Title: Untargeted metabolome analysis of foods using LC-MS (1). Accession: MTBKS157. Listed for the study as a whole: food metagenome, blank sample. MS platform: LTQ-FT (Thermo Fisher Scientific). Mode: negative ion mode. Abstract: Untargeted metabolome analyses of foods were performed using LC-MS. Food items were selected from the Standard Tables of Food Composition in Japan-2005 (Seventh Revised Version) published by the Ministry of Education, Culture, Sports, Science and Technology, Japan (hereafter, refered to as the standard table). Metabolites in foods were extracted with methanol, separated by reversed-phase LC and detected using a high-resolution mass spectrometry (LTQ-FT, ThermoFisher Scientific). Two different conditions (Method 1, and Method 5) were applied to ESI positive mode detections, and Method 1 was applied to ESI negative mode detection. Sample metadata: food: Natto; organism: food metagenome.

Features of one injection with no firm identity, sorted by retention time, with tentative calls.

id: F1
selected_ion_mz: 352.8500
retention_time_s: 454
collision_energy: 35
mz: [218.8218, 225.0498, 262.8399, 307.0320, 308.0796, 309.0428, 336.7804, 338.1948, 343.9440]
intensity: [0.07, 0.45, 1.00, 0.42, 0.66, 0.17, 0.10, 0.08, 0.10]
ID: Best ion formula, uncertain: C12H2Cl5O2-. Some main peaks are unassigned, so the spectrum may be mixed.

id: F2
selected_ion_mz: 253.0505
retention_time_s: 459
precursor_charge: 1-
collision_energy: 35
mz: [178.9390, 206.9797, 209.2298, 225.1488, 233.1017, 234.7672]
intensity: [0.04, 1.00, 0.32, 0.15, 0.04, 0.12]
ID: Likely inorganic or metal-containing ion. Confidence 0.65.

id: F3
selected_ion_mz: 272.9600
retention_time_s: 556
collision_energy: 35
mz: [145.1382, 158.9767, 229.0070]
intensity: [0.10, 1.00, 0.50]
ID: Likely inorganic or metal-containing ion. A better scan would help confirm this. Confidence 0.78.

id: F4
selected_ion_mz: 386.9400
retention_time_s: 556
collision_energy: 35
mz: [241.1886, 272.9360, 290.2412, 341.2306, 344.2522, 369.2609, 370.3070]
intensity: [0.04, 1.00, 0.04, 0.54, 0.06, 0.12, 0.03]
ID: Likely inorganic or metal-containing ion. A better scan would help confirm this. Confidence 0.78.

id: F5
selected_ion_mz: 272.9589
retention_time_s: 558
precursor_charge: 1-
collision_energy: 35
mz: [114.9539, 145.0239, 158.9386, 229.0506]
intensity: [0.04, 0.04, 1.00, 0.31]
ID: Likely inorganic or metal-containing ion. A better scan would help confirm this. Confidence 0.78.

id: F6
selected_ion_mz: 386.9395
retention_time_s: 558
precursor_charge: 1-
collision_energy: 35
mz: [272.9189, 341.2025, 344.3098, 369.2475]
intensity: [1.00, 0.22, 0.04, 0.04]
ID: Likely inorganic or metal-containing ion. A better scan would help confirm this. Confidence 0.78.

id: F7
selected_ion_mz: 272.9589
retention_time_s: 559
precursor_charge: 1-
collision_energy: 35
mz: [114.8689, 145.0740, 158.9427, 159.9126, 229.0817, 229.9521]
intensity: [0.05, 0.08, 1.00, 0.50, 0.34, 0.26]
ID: Likely inorganic or metal-containing ion. Confidence 0.65.

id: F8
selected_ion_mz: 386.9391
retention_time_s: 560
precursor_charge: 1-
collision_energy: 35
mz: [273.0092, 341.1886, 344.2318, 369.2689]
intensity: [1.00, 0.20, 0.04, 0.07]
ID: Likely inorganic or metal-containing ion. A better scan would help confirm this. Confidence 0.78.

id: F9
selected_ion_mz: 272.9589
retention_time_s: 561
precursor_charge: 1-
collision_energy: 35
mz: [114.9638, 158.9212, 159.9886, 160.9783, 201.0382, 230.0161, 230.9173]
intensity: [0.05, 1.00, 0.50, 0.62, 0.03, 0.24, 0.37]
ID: Likely inorganic or metal-containing ion. Confidence 0.65.

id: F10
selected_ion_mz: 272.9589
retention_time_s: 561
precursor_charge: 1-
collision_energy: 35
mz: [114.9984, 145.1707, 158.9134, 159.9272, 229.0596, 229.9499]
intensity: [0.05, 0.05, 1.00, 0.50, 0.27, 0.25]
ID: Likely inorganic or metal-containing ion. Confidence 0.65.

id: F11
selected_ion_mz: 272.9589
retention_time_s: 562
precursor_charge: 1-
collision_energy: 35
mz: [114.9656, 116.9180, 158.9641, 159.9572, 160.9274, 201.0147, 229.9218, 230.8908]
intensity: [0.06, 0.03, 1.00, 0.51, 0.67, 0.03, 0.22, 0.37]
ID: Likely inorganic or metal-containing ion. Confidence 0.65.

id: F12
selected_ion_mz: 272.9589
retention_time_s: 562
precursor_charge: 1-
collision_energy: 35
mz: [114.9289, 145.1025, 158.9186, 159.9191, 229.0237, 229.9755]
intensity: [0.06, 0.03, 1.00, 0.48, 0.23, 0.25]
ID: Likely inorganic or metal-containing ion. Confidence 0.65.

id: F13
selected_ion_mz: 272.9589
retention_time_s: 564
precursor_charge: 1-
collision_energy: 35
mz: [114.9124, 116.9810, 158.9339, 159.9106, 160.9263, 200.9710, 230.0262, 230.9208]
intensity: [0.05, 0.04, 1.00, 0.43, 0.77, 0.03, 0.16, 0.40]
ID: Likely inorganic or metal-containing ion. Confidence 0.65.

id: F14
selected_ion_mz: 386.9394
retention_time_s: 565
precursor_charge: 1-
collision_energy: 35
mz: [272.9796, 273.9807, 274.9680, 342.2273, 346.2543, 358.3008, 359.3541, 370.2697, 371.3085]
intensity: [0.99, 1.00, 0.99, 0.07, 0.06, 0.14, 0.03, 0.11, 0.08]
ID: Likely inorganic or metal-containing ion. Confidence 0.80.

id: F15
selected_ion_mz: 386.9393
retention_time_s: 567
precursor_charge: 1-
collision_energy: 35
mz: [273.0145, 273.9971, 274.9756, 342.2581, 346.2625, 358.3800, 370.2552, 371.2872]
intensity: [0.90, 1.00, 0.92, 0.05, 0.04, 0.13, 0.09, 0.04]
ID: Likely inorganic or metal-containing ion. A better scan would help confirm this. Confidence 0.78.

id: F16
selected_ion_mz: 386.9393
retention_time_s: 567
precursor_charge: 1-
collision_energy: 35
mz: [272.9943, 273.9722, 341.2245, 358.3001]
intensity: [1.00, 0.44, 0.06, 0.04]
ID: Likely inorganic or metal-containing ion. A better scan would help confirm this. Confidence 0.78.

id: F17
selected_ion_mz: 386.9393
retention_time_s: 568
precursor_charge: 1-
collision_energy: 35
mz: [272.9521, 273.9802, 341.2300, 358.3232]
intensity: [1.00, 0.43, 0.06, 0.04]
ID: Likely inorganic or metal-containing ion. A better scan would help confirm this. Confidence 0.78.

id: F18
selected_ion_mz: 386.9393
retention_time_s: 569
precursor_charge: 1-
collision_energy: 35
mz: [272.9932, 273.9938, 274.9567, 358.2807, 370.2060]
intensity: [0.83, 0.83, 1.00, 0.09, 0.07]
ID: Likely inorganic or metal-containing ion. A better scan would help confirm this. Confidence 0.78.

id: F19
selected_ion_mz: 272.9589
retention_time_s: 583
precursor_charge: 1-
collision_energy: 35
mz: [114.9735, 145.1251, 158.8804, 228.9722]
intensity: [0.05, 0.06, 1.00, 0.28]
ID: Likely inorganic or metal-containing ion. Confidence 0.65.
